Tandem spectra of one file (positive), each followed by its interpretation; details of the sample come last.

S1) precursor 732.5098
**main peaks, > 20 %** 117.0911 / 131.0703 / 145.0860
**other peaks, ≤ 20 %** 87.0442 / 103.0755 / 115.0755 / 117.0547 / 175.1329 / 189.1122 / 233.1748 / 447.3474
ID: Tentative formulas, best first: C35H74NO14+ (97% of fragment height). Fragments with one fitting formula: 145.0860 C7H13O3+, 131.0703 C6H11O3+, 117.0911 C6H13O2+, 87.0442 C4H7O2+. Eluted at 9.8 min.

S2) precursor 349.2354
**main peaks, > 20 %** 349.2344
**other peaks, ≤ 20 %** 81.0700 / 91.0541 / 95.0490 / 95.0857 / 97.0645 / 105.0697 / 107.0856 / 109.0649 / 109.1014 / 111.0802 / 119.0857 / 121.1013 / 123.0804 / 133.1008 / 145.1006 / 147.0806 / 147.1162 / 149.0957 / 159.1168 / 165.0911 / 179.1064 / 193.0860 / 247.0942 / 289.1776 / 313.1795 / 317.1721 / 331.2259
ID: Ion C19H34NaO4+, likely [M+Na]+ of C19H34O4; structure open. This ion alone may not settle the call. (p = 0.71). Eluted at 10.2 min.
Fragment ions: m/z 81.0700 C6H9+; m/z 91.0541 C7H7+; m/z 95.0490 C6H7O+; m/z 95.0857 C7H11+; m/z 97.0645 C6H9O+; m/z 105.0697 C8H9+; m/z 107.0856 C8H11+; m/z 109.0649 C7H9O+; m/z 109.1014 C8H13+; m/z 111.0802 C7H11O+; m/z 119.0857 C9H11+; m/z 121.1013 C9H13+; m/z 123.0804 C8H11O+; m/z 133.1008 C10H13+; m/z 145.1006 C11H13+; m/z 147.0806 C10H11O+; m/z 147.1162 C11H15+; m/z 149.0957 C10H13O+; m/z 159.1168 C12H15+; m/z 165.0911 C10H13O2+; m/z 179.1064 C11H15O2+; m/z 289.1776 C16H26NaO3+ (C3H8O lost); m/z 349.2344 precursor

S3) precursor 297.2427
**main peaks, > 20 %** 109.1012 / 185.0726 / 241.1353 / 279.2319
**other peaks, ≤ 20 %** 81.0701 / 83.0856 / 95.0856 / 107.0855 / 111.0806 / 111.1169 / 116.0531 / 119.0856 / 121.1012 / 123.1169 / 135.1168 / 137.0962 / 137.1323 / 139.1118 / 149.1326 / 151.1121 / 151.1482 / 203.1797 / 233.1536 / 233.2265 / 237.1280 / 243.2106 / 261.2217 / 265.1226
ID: Ion C18H33O3+, likely [M+H]+ of C18H32O3; structure open. (p = 0.75). Eluted at 10.3 min.
Fragment ions: m/z 81.0701 C6H9+; m/z 83.0856 C6H11+; m/z 95.0856 C7H11+; m/z 107.0855 C8H11+; m/z 109.1012 C8H13+; m/z 111.0806 C7H11O+; m/z 111.1169 C8H15+; m/z 119.0856 C9H11+; m/z 121.1012 C9H13+; m/z 123.1169 C9H15+; m/z 135.1168 C10H15+; m/z 137.0962 C9H13O+; m/z 137.1323 C10H17+; m/z 139.1118 C9H15O+; m/z 149.1326 C11H17+; m/z 151.1121 C10H15O+; m/z 151.1482 C11H19+; m/z 203.1797 C15H23+ (C3H10O3 lost); m/z 233.2265 C17H29+ (CH2O2 + H2O lost); m/z 243.2106 C18H27+ (3 H2O lost); m/z 261.2217 C18H29O+ (2 H2O lost); m/z 279.2319 C18H31O2+ (H2O lost)

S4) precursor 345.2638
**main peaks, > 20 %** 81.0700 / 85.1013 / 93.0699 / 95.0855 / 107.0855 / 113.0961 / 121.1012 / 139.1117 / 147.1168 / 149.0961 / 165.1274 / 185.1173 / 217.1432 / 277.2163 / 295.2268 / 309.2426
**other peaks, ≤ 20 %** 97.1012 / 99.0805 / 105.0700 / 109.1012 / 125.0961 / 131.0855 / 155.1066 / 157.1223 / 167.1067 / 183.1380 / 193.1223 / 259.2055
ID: A weak lead: FA 18:1;O3 methyl ester, C19H36O5, [M+H]+. (p = 0.54). Eluted at 10.1 min.
Fragment ions: m/z 81.0700 C6H9+; m/z 85.1013 C6H13+; m/z 93.0699 C7H9+; m/z 95.0855 C7H11+; m/z 97.1012 C7H13+; m/z 99.0805 C6H11O+; m/z 105.0700 C8H9+; m/z 107.0855 C8H11+; m/z 109.1012 C8H13+; m/z 113.0961 C7H13O+; m/z 121.1012 C9H13+; m/z 125.0961 C8H13O+; m/z 131.0855 C10H11+; m/z 139.1117 C9H15O+; m/z 147.1168 C11H15+; m/z 149.0961 C10H13O+; m/z 155.1066 C9H15O2+; m/z 157.1223 C9H17O2+; m/z 165.1274 C11H17O+; m/z 167.1067 C10H15O2+; m/z 183.1380 C11H19O2+; m/z 185.1173 C10H17O3+; m/z 217.1432 C11H21O4+; m/z 259.2055 C18H27O+ (CH10O4 lost); m/z 277.2163 C18H29O2+ (CH8O3 lost); m/z 295.2268 C18H31O3+ (CH6O2 lost); m/z 309.2426 C19H33O3+ (2 H2O lost)

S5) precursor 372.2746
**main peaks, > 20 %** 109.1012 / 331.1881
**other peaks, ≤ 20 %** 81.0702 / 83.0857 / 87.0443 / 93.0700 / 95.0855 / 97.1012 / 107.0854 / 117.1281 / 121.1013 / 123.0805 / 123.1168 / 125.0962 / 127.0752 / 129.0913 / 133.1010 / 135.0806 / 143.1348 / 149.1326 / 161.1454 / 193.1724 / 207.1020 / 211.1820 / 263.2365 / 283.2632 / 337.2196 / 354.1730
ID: Ion C20H38NO5+, likely [M+NH4]+ of C20H34O5; structure open. Eluted at 10.3 min.

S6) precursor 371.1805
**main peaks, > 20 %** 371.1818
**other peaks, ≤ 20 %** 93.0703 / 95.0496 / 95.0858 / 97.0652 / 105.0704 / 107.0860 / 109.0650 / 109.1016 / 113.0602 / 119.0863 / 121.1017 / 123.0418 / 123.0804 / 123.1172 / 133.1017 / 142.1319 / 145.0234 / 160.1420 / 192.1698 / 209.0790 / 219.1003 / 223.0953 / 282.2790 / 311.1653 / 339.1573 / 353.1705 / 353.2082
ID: Neutral losses: H2O to 353.1705. Fragments with one fitting formula: 133.1017 C10H13+, 123.1172 C9H15+, 123.0804 C8H11O+, 121.1017 C9H13+, 113.0602 C6H9O2+, 109.1016 C8H13+, 109.0650 C7H9O+, 107.0860 C8H11+, 105.0704 C8H9+, 97.0652 C6H9O+, 95.0858 C7H11+, 95.0496 C6H7O+, 93.0703 C7H9+. Eluted at 10.3 min.

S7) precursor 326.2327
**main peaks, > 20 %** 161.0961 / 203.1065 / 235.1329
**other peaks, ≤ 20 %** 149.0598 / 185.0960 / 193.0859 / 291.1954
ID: Ion C18H32NO4+, likely [M+NH4]+ of C18H28O4; structure open. Much of the strong signal is not assigned to this ion. Eluted at 10.2 min.

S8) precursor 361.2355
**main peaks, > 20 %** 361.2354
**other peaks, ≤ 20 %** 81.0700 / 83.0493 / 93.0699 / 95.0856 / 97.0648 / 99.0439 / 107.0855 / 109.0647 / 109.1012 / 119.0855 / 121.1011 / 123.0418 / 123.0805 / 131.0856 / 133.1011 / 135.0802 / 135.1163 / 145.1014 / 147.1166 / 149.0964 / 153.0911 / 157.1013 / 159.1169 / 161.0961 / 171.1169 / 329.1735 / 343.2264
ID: Ion formula probably C20H34NaO4+. (p = 0.78). Eluted at 10.2 min.
Fragment ions: m/z 81.0700 C6H9+; m/z 83.0493 C5H7O+; m/z 93.0699 C7H9+; m/z 95.0856 C7H11+; m/z 97.0648 C6H9O+; m/z 99.0439 C5H7O2+; m/z 107.0855 C8H11+; m/z 109.0647 C7H9O+; m/z 109.1012 C8H13+; m/z 119.0855 C9H11+; m/z 121.1011 C9H13+; m/z 123.0418 C5H8NaO2+; m/z 123.0805 C8H11O+; m/z 131.0856 C10H11+; m/z 133.1011 C10H13+; m/z 135.0802 C9H11O+; m/z 135.1163 C10H15+; m/z 145.1014 C11H13+; m/z 147.1166 C11H15+; m/z 149.0964 C10H13O+; m/z 153.0911 C9H13O2+; m/z 157.1013 C12H13+; m/z 159.1169 C12H15+; m/z 161.0961 C11H13O+; m/z 171.1169 C13H15+; m/z 361.2354 precursor

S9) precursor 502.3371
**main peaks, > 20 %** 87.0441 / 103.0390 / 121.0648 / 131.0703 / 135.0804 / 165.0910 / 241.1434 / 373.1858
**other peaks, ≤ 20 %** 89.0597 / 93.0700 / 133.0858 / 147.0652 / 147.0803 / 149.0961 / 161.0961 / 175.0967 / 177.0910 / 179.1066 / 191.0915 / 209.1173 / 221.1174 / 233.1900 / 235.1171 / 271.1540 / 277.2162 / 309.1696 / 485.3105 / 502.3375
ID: Tentatively CC(C)(C)CC(C)(C)c1ccc(OCCOCCOCCOCCOCCOCC(=O)O)cc1 (C26H44O8, [M+NH4]+). (p = 0.59). Eluted at 10.4 min.
Fragment ions: m/z 87.0441 C4H7O2+; m/z 89.0597 C4H9O2+; m/z 103.0390 C4H7O3+; m/z 121.0648 C8H9O+; m/z 131.0703 C6H11O3+; m/z 133.0858 C6H13O3+; m/z 135.0804 C9H11O+; m/z 147.0652 C6H11O4+; m/z 147.0803 C10H11O+; m/z 149.0961 C10H13O+; m/z 165.0910 C10H13O2+; m/z 175.0967 C8H15O4+; m/z 177.0910 C11H13O2+; m/z 179.1066 C11H15O2+; m/z 191.0915 C8H15O5+; m/z 209.1173 C12H17O3+; m/z 221.1174 C13H17O3+; m/z 233.1900 C16H25O+; m/z 235.1171 C10H19O6+; m/z 241.1434 C13H21O4+; m/z 277.2162 C18H29O2+; m/z 373.1858 C18H29O8+; m/z 502.3375 precursor
Ranked candidates for C26H44O8 [M+NH4]+: 59% CC(C)(C)CC(C)(C)c1ccc(OCCOCCOCCOCCOCCOCC(=O)O)cc1; 12% CCCCCCCCc1ccc(OCCOCCOCCOCCOCCOCC(=O)O)cc1; 3% CCCCCC(C)(C)c1ccc(OCCOCCOCCOCCOCCOCC(=O)O)cc1; 26% none of these

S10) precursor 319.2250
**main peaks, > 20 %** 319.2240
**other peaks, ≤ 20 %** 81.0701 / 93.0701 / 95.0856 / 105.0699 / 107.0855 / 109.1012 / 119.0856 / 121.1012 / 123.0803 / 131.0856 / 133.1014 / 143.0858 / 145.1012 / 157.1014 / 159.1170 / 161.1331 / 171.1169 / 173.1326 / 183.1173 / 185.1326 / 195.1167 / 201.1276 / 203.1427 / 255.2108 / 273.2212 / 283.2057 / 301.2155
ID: Ion C18H32NaO3+, likely [M+Na]+ of C18H32O3; structure open. This ion alone may not settle the call. (p = 0.70). Eluted at 10.3 min.
Fragment ions: m/z 81.0701 C6H9+; m/z 93.0701 C7H9+; m/z 95.0856 C7H11+; m/z 105.0699 C8H9+; m/z 107.0855 C8H11+; m/z 109.1012 C8H13+; m/z 119.0856 C9H11+; m/z 121.1012 C9H13+; m/z 123.0803 C8H11O+; m/z 131.0856 C10H11+; m/z 133.1014 C10H13+; m/z 143.0858 C11H11+; m/z 145.1012 C11H13+; m/z 157.1014 C12H13+; m/z 159.1170 C12H15+; m/z 161.1331 C12H17+; m/z 171.1169 C13H15+; m/z 173.1326 C13H17+; m/z 319.2240 precursor

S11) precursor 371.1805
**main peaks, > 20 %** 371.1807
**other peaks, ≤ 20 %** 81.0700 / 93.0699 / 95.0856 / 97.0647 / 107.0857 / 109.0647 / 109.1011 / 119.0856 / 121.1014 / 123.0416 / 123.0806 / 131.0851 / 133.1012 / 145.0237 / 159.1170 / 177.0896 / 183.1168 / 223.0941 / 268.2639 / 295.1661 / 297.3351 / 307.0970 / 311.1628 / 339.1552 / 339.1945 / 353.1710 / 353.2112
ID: Tentative formulas, best first: C17H27N2O7+ (63% of fragment height). Neutral losses: H2O to 353.1710, CH4O to 339.1552. Fragments with one fitting formula: 159.1170 C12H15+, 133.1012 C10H13+, 131.0851 C10H11+, 123.0806 C8H11O+, 121.1014 C9H13+, 119.0856 C9H11+, 109.1011 C8H13+, 109.0647 C7H9O+, 107.0857 C8H11+, 97.0647 C6H9O+, 95.0856 C7H11+, 93.0699 C7H9+, 81.0700 C6H9+. Eluted at 9.9 min.

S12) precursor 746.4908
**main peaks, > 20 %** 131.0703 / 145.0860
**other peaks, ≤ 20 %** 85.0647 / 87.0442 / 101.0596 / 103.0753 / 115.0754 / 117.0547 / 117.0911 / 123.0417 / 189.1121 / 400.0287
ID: Fragments with one fitting formula: 145.0860 C7H13O3+, 131.0703 C6H11O3+, 117.0911 C6H13O2+, 117.0547 C5H9O3+, 87.0442 C4H7O2+. Eluted at 10.0 min.

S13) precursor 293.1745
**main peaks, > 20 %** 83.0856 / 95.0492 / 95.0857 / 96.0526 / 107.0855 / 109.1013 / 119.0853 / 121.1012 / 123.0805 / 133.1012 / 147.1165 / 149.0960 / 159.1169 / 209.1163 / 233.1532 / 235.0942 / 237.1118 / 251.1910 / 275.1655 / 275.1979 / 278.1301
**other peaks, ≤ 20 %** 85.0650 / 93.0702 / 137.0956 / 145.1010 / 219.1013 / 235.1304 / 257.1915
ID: Ion C17H25O4+, likely [M+H]+ of C17H24O4; structure open. This scan alone may not settle the call. (p = 0.76). Eluted at 10.1 min.
Fragment ions: m/z 83.0856 C6H11+; m/z 85.0650 C5H9O+; m/z 93.0702 C7H9+; m/z 95.0492 C6H7O+; m/z 95.0857 C7H11+; m/z 107.0855 C8H11+; m/z 109.1013 C8H13+; m/z 119.0853 C9H11+; m/z 121.1012 C9H13+; m/z 123.0805 C8H11O+; m/z 133.1012 C10H13+; m/z 137.0956 C9H13O+; m/z 145.1010 C11H13+; m/z 147.1165 C11H15+; m/z 149.0960 C10H13O+; m/z 159.1169 C12H15+; m/z 219.1013 C13H15O3+ (C4H10O lost); m/z 233.1532 C15H21O2+ (C2H4O2 lost); m/z 237.1118 C13H17O4+ (C4H8 lost)

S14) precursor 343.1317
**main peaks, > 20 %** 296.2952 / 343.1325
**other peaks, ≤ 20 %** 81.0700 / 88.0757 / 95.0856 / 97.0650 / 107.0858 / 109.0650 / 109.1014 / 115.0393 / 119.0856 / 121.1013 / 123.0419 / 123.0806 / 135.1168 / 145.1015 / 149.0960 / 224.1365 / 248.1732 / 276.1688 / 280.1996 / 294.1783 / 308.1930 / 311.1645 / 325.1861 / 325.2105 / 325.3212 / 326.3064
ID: Fragments with one fitting formula: 149.0960 C10H13O+, 145.1015 C11H13+, 135.1168 C10H15+, 123.0806 C8H11O+, 121.1013 C9H13+, 119.0856 C9H11+, 115.0393 C5H7O3+, 109.1014 C8H13+, 109.0650 C7H9O+, 107.0858 C8H11+, 97.0650 C6H9O+, 95.0856 C7H11+, 88.0757 C4H10NO+, 81.0700 C6H9+. Eluted at 9.9 min.

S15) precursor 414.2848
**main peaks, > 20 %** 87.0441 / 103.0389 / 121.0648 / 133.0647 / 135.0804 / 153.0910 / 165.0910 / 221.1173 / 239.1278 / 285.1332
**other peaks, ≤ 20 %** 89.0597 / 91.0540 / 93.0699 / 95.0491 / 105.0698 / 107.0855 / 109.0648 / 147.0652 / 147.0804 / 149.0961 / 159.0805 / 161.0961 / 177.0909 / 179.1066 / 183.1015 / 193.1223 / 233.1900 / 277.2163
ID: Ion C22H40NO6+, likely [M+NH4]+ of C22H36O6; structure open. (p = 0.87). Eluted at 10.4 min.
Fragment ions: m/z 87.0441 C4H7O2+; m/z 103.0389 C4H7O3+; m/z 109.0648 C7H9O+; m/z 121.0648 C8H9O+; m/z 133.0647 C9H9O+; m/z 135.0804 C9H11O+; m/z 149.0961 C10H13O+; m/z 153.0910 C9H13O2+; m/z 159.0805 C11H11O+; m/z 161.0961 C11H13O+; m/z 165.0910 C10H13O2+; m/z 177.0909 C11H13O2+; m/z 179.1066 C11H15O2+; m/z 183.1015 C10H15O3+; m/z 221.1173 C13H17O3+; m/z 239.1278 C13H19O4+; m/z 285.1332 C14H21O6+
Ranked candidates for C22H36O6 [M+NH4]+: 11% CC(C)(C)CC(C)(C)c1ccc(OCCOCCOCCOCC(=O)O)cc1 (in silico); 8% 2-[2-[2-[2-(4-octylphenoxy)ethoxy]ethoxy]ethoxy]acetic acid, CCCCCCCCc1ccc(OCCOCCOCCOCC(=O)O)cc1; 5% CCCCCC(C)(C)c1ccc(OCCOCCOCCOCC(=O)O)cc1; 76% none of these

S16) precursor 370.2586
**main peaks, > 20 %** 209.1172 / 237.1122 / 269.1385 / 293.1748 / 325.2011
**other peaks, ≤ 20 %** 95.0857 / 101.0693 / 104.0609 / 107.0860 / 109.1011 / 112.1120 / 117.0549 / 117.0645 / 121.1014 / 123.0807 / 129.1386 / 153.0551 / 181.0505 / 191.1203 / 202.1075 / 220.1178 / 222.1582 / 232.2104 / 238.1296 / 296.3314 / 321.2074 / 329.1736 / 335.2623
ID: Ion formula probably C20H36NO5+. (p = 0.58). Eluted at 10.1 min.
Fragment ions: m/z 117.0549 C5H9O3+; m/z 209.1172 C12H17O3+; m/z 220.1178 C9H18NO5+; m/z 269.1385 C14H21O5+; m/z 293.1748 C17H25O4+ (C3H11NO lost); m/z 325.2011 C18H29O5+ (C2H7N lost)

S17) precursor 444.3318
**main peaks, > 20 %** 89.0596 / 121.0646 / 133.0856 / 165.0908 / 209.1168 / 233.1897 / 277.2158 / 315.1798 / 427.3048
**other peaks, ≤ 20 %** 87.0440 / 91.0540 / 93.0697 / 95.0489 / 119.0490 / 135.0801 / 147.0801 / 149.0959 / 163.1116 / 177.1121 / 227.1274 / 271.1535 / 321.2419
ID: Likely CC(C)(C)CC(C)(C)c1ccc(OCCOCCOCCOCCOCCO)cc1 (C24H42O6, [M+NH4]+). Class: Benzene and substituted derivatives. (p = 0.76). Eluted at 10.4 min.
Fragment ions: m/z 87.0440 C4H7O2+; m/z 93.0697 C7H9+; m/z 121.0646 C8H9O+; m/z 147.0801 C10H11O+; m/z 165.0908 C10H13O2+; m/z 209.1168 C12H17O3+; m/z 227.1274 C12H19O4+; m/z 233.1897 C16H25O+ (*CCOc1ccc(C(C)(C)CC(C)(C)C)cc1); m/z 271.1535 C14H23O5+; m/z 315.1798 C16H27O6+ (*c1ccc(OCCOCCOCCOCCOCCO)cc1); m/z 427.3048 C24H43O6+ (NH3 lost)
Ranked candidates for C24H42O6 [M+NH4]+: 76% CC(C)(C)CC(C)(C)c1ccc(OCCOCCOCCOCCOCCO)cc1; 24% none of these

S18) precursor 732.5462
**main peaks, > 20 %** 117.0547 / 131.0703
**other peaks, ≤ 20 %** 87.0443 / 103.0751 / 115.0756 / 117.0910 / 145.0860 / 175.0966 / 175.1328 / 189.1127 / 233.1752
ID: Tentatively PPG (12), CC(O)COC(C)COC(C)COC(C)COC(C)COC(C)COC(C)COC(C)COC(C)COC(C)COC(C)COC(C)CO (C36H74O13, [M+NH4]+). (p = 0.67). Eluted at 9.9 min.
Fragment ions: m/z 117.0547 C5H9O3+; m/z 117.0910 C6H13O2+; m/z 131.0703 C6H11O3+; m/z 145.0860 C7H13O3+; m/z 175.0966 C8H15O4+; m/z 175.1328 C9H19O3+
Ranked candidates for C36H74O13 [M+NH4]+: 67% PPG (12), CC(O)COC(C)COC(C)COC(C)COC(C)COC(C)COC(C)COC(C)COC(C)COC(C)COC(C)COC(C)CO; 33% none of these

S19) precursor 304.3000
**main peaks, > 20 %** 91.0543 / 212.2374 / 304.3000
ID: Benzododecinium, CCCCCCCCCCCC[N+](C)(C)Cc1ccccc1 or a close isomer (C21H38N, [M]+). (p = 0.97). Eluted at 10.1 min.
Fragment ions: m/z 91.0543 C7H7+; m/z 212.2374 C14H30N+ (C7H8 lost); m/z 304.3000 precursor
Ranked candidates for C21H38N [M]+: 97% Benzododecinium, CCCCCCCCCCCC[N+](C)(C)Cc1ccccc1; 3% none of these

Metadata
Source given for the study: environmental samples
Mass spectrometer: Q Exactive
Study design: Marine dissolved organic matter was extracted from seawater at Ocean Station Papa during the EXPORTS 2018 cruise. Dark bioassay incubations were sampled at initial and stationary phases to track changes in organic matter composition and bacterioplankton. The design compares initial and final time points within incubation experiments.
Setting: dark incubation experiment
Material: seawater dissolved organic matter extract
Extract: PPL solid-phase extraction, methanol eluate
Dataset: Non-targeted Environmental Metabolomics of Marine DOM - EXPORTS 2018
